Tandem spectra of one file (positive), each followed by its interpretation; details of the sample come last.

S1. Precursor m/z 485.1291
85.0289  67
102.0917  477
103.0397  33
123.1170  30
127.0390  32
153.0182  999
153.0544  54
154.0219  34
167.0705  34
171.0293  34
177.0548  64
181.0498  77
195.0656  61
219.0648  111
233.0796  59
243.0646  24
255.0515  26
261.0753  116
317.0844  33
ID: Fragments with one fitting formula: 153.0544 C8H9O3+, 102.0917 C5H12NO+, 85.0289 C4H5O2+. RT = 70 s

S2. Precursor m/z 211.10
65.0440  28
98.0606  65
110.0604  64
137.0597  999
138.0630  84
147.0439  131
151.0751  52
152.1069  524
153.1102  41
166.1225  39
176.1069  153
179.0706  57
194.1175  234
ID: No annotation. RT = 66 s

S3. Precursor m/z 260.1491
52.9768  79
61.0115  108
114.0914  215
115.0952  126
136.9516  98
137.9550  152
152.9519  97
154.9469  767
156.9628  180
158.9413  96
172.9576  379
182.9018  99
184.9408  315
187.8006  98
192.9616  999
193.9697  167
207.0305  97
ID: Fragments with one fitting formula: 114.0914 C6H12NO+. RT = 60 s

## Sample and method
Source: Euphorbiaceae
Mass spectrometer: Q-Exactive Plus
Preparation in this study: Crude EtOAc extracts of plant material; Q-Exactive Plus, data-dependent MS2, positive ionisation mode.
Extract: ethyl acetate
Method: Q-Exactive Plus, ddMS2, positive mode
Material: plant crude extract
Setting: New Caledonia
Project: New Caledonian Euphorbiaceae part1
